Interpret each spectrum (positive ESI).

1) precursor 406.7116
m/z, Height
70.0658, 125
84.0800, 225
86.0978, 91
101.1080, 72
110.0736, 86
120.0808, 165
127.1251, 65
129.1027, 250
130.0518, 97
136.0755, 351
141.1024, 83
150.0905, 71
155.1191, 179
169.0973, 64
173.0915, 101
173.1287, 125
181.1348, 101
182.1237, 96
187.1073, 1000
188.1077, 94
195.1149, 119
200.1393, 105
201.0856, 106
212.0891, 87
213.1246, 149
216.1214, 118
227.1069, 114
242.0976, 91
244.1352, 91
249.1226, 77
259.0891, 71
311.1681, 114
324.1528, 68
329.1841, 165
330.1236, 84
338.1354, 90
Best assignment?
Low-mass fragments fit 173.1287 C8H17N2O2+, 173.0915 C7H13N2O3+, 169.0973 C8H13N2O2+, 141.1024 C7H13N2O+, 136.0755 C8H10NO+, 129.1027 C6H13N2O+, 120.0808 C8H10N+. No formula scored well. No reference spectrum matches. RT 41 s.

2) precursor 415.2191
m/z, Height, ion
70.0660, 190, C4H8N+
72.0800, 81, C4H10N+
84.0457, 103, 
86.0950, 123, 
102.0550, 113, C4H8NO2+
116.0723, 97, 
120.0802, 215, C8H10N+
129.1037, 109, 
132.1016, 81, C6H14NO2+
147.1133, 88, C6H15N2O2+
159.1134, 89, C7H15N2O2+
169.1324, 462, C9H17N2O+
170.1355, 86, 
173.0928, 112, C7H13N2O3+
181.0979, 1000, C9H13N2O2+
182.0983, 136, 
185.1629, 67, 
187.1104, 131, C11H13N3+•
187.1426, 61, 
189.1232, 297, C8H17N2O3+
197.1299, 183, 
199.1080, 269, C9H15N2O3+
200.1134, 62, 
203.1373, 58, 
209.0930, 517, 
210.0916, 147, C14H12NO+
215.1420, 66, C15H19O+
217.1255, 58, 
223.1073, 91, C11H15N2O3+
224.1050, 56, 
227.1053, 174, C13H13N3O+•
244.1618, 57, 
280.1699, 99, 
286.1758, 197, C13H24N3O4+
326.1723, 57, 
354.1184, 74, 
What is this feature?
Tentative composition C18H31N4O7+. Confidence 0.76. RT 42 s.

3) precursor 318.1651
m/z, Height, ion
70.0624, 58, 
84.0463, 91, 
86.0973, 408, C5H12N+
102.0575, 84, 
104.0533, 105, 
106.0366, 54, 
110.0712, 96, C5H8N3+
116.0699, 182, C5H10NO2+
129.1041, 91, 
130.0630, 279, 
132.0799, 312, C9H10N+
132.1031, 83, 
141.0650, 127, C6H9N2O2+
141.1019, 84, C7H13N2O+
142.0316, 89, 
142.0510, 66, 
144.0791, 351, 
149.0578, 98, 
150.0637, 96, 
152.1091, 96, 
156.0761, 65, C6H10N3O2+
157.0845, 51, 
158.0956, 137, C11H12N+
159.0918, 1000, C10H11N2+
160.0963, 56, 
166.0867, 63, C9H12NO2+
170.0600, 220, C11H8NO+
173.1262, 57, 
183.1482, 106, C10H19N2O+
187.1080, 53, C8H15N2O3+
197.1290, 98, C10H17N2O2+
201.1169, 63, 
203.1012, 404, 
212.0930, 65, 
225.1203, 51, 
303.1025, 56, 
What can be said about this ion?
Ion C13H24N3O6+, likely [M+H]+ of C13H23N3O6; structure open. This scan alone may not settle the call. Confidence 0.73. RT 49 s.

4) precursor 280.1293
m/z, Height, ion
70.0662, 48, 
81.0449, 53, C4H5N2+
84.0798, 80, C5H10N+
86.0977, 47, 
87.0564, 123, 
91.0547, 451, C7H7+
103.0532, 134, C8H7+
104.0546, 78, 
107.0513, 136, 
110.0699, 72, 
120.0800, 798, C8H10N+
121.0850, 75, 
124.0879, 119, 
125.0714, 163, C6H9N2O+
130.0661, 64, 
131.0498, 115, C9H7O+
142.0985, 72, 
144.0848, 69, 
146.0577, 61, 
147.0912, 102, C9H11N2+
154.0648, 61, C11H8N+
157.0638, 134, C11H9O+
158.0572, 65, 
166.0870, 61, C9H12NO2+
172.0764, 368, C11H10NO+
175.0872, 768, C10H11N2O+
176.0872, 99, 
182.0590, 308, C12H8NO+ (CH10N2O3 lost)
193.9286, 42, 
197.1062, 70, 
200.0694, 1000, 
201.0775, 83, 
221.0925, 115, C11H13N2O3+ (C2H5NO lost)
248.1780, 50, 
266.1862, 121, 
What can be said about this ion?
[M+H]+ of C13H17N3O4; probably asparaginyl-phenylalanine, NC(=O)CC(N)C(=O)NC(Cc1ccccc1)C(=O)O or a near isomer. Class: Carboxylic acids and derivatives. Confidence 0.78. RT 53 s.
Chance of each structure for C13H17N3O4 [M+H]+: 0.78 asparaginyl-phenylalanine, NC(=O)CC(N)C(=O)NC(Cc1ccccc1)C(=O)O | 0.22 something else

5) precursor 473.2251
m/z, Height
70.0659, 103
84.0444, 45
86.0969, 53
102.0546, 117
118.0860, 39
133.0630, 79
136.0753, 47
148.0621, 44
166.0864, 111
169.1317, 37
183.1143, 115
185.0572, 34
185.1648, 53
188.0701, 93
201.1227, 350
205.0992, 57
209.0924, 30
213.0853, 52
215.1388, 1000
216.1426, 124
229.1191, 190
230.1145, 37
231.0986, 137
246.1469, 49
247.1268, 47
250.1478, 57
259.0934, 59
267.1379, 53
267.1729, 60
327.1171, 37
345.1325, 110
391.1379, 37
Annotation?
Low-mass fragments fit 166.0864 C9H12NO2+, 102.0546 C4H8NO2+, 86.0969 C5H12N+. No formula scored well. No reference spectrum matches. RT 60 s.

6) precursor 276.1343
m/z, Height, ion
70.0659, 71, C4H8N+
110.0713, 41, C5H8N3+
115.0551, 68, C9H7+
117.0699, 45, C9H9+
120.0797, 89, 
130.0655, 108, C9H8N+
132.0807, 464, C9H10N+
133.0844, 56, 
142.0647, 176, C10H8N+
144.0797, 394, C10H10N+
145.0597, 44, 
159.0910, 1000, C10H11N2+
170.0570, 89, 
217.1001, 44, 
231.7654, 57, 
259.1094, 54, 
Which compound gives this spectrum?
Tentatively tryptophylalanine, CC(NC(=O)C(N)Cc1c[nH]c2ccccc12)C(=O)O or a related isomer (C14H17N3O3, [M+H]+). Class: Carboxylic acids and derivatives. Confidence 0.67. RT 72 s.
Chance of each structure for C14H17N3O3 [M+H]+: 0.67 tryptophylalanine, CC(NC(=O)C(N)Cc1c[nH]c2ccccc12)C(=O)O | 0.33 something else

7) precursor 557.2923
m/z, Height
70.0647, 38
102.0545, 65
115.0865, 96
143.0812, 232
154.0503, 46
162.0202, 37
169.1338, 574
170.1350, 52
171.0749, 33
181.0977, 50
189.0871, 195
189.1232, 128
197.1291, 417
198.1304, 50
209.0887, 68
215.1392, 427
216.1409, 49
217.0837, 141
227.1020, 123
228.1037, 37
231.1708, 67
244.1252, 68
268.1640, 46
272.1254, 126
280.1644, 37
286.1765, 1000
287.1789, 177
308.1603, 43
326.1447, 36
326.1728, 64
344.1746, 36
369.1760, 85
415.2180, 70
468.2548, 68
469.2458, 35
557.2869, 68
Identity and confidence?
Low-mass fragments fit 169.1338 C9H17N2O+, 143.0812 C6H11N2O2+, 115.0865 C5H11N2O+, 102.0545 C4H8NO2+. No formula scored well. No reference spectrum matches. RT 73 s.

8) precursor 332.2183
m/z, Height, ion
84.0816, 56, C5H10N+
86.0969, 107, C5H12N+
105.0333, 212, C7H5O+
108.0498, 60, 
149.0588, 1000, C9H9O2+
150.0621, 76, 
159.0871, 55, 
199.1826, 83, 
Which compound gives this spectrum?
Tentative composition C15H30N3O5+. This ion alone may not settle the call. Confidence 0.80. RT 93 s.

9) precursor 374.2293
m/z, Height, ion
86.0974, 70, 
129.1039, 76, 
135.0430, 133, 
145.0294, 98, 
163.0388, 1000, C9H7O3+
164.0407, 86, 
199.1828, 110, 
273.0319, 54, 
279.1345, 54, C14H19N2O4+ (C3H13NO2 lost)
Identity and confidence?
Ion C17H32N3O6+, likely [M+H]+ of C17H31N3O6; structure open. This scan alone may not settle the call. Confidence 0.79. RT 137 s.
Chance of each structure for C17H31N3O6 [M+H]+: 0.12 Ile-Ile-Glu, CCC(C)C(N)C(=O)NC(C(=O)NC(CCC(=O)O)C(=O)O)C(C)CC | 0.07 Leu-Leu-Glu, CC(C)CC(N)C(=O)NC(CC(C)C)C(=O)NC(CCC(=O)O)C(=O)O | 0.05 Ile-Leu-Glu, CCC(C)C(N)C(=O)NC(CC(C)C)C(=O)NC(CCC(=O)O)C(=O)O | 0.04 Leu-Ile-Glu, CCC(C)C(NC(=O)C(N)CC(C)C)C(=O)NC(CCC(=O)O)C(=O)O | 0.72 something else

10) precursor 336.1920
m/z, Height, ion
70.0658, 136, C4H8N+
86.0979, 165, 
103.0556, 55, 
120.0805, 1000, C8H10N+
121.0830, 107, 
126.0564, 51, 
141.1007, 75, 
146.0616, 173, 
150.0613, 62, 
159.0937, 51, 
166.0872, 56, 
169.0976, 85, C8H13N2O2+
187.1084, 108, C8H15N2O3+
188.0696, 354, C11H10NO2+
233.1641, 84, C14H21N2O+
What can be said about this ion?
Tentatively Phe-Ile-Gly, CCC(C)C(NC(=O)C(N)Cc1ccccc1)C(=O)NCC(=O)O or a related isomer (C17H25N3O4, [M+H]+). Confidence 0.52. RT 163 s.
Chance of each structure for C17H25N3O4 [M+H]+: 0.11 Phe-Leu-Gly, CC(C)CC(NC(=O)C(N)Cc1ccccc1)C(=O)NCC(=O)O | 0.10 Phe-Ile-Gly, CCC(C)C(NC(=O)C(N)Cc1ccccc1)C(=O)NCC(=O)O | 0.79 something else

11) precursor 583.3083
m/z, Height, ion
70.0670, 55, 
141.1015, 86, C7H13N2O+
169.0964, 124, C8H13N2O2+
173.0916, 59, C7H13N2O3+
201.0875, 86, 
215.1392, 1000, C10H19N2O3+
216.1420, 118, 
280.1299, 117, C13H18N3O4+
286.1751, 39, 
298.1404, 115, C13H20N3O5+
341.1832, 31, 
351.1681, 31, 
369.1764, 62, C16H25N4O6+
383.2295, 159, C18H31N4O5+
384.2324, 50, 
What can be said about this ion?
Ion C26H43N6O9+, likely [M+H]+ of C26H42N6O9; structure open. Class: Polypeptides. Confidence 0.81. RT 169 s.

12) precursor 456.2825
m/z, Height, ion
70.0658, 55, C4H8N+
143.1168, 147, 
169.0997, 34, 
169.1328, 35, 
171.1125, 303, C8H15N2O2+
172.1149, 33, 
185.1645, 47, C10H21N2O+
197.1295, 31, 
215.1387, 1000, C10H19N2O3+
216.1425, 114, 
227.1020, 32, 
231.0988, 54, 
242.1490, 52, C11H20N3O3+
286.1754, 113, C13H24N3O4+
Identity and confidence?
Tentatively CC(N)C(=O)NC(C)C(=O)N1CCCC1C(=O)NC(C(=O)NC(C(=O)O)C(C)C)C(C)C or a related isomer (C21H37N5O6, [M+H]+). Class: Polypeptides. Confidence 0.50. RT 183 s.

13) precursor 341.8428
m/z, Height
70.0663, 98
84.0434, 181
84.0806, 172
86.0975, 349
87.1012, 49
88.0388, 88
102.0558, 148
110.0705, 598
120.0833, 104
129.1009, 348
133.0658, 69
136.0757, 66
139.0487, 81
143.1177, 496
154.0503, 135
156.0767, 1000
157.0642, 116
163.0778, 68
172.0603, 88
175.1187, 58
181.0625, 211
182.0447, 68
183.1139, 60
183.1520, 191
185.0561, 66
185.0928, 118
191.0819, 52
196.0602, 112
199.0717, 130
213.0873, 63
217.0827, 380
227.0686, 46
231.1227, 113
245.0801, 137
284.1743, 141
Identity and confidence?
Low-mass fragments fit 136.0757 C8H10NO+, 88.0388 C3H6NO2+, 84.0806 C5H10N+. No formula scored well. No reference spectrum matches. RT 186 s.

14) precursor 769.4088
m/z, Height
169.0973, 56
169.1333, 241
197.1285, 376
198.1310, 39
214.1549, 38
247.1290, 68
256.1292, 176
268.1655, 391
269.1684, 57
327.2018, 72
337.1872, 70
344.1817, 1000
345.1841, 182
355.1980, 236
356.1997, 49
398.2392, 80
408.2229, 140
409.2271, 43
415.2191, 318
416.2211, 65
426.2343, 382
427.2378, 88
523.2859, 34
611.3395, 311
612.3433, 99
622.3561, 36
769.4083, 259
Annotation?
Low-mass fragments fit 169.1333 C9H17N2O+, 169.0973 C8H13N2O2+. No formula scored well. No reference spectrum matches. RT 196 s.

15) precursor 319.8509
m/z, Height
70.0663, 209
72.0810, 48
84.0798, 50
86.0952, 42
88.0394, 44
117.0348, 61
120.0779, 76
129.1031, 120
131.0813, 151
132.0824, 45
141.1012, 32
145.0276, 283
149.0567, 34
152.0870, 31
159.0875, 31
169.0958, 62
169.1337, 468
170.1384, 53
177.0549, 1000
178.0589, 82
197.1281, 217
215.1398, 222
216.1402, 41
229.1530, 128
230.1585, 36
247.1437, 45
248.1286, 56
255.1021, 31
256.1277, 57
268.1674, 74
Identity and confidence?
No formula scored well. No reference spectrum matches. RT 201 s.

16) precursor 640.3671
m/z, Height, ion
70.0652, 69, C4H8N+
131.0799, 40, 
141.1013, 41, C7H13N2O+
159.0766, 51, C6H11N2O3+
169.0992, 103, 
169.1328, 467, C9H17N2O+
170.1361, 36, 
197.1276, 452, C10H17N2O2+
198.1318, 56, 
214.1562, 77, 
215.1390, 1000, C10H19N2O3+
216.1426, 145, 
256.1292, 461, C11H18N3O4+
257.1321, 97, 
268.1655, 768, C13H22N3O3+
269.1683, 155, 
286.1765, 374, 
287.1791, 60, 
327.1710, 36, 
327.2035, 204, C15H27N4O4+
328.2082, 33, 
337.1864, 119, 
338.1921, 37, 
355.1984, 365, C16H27N4O5+
356.1983, 67, 
380.2279, 39, 
398.2428, 100, C23H32N3O3+
408.2229, 186, 
409.2307, 45, 
426.2350, 507, C19H32N5O6+
427.2372, 111, 
482.2999, 250, 
483.3004, 73, 
640.3625, 37, C29H50N7O9+ precursor
Identity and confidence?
Ion C29H50N7O9+, likely [M+H]+ of C29H49N7O9; structure open. Class: Polypeptides. Confidence 0.79. RT 202 s.

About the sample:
Source given for the study: food metagenome
Instrument: maXis
Material: food and beverage
Method: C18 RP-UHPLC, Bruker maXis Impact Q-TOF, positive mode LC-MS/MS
Extract: ethanol
Project: Global Foodomics dataset 3500
Keywords: food
Accession: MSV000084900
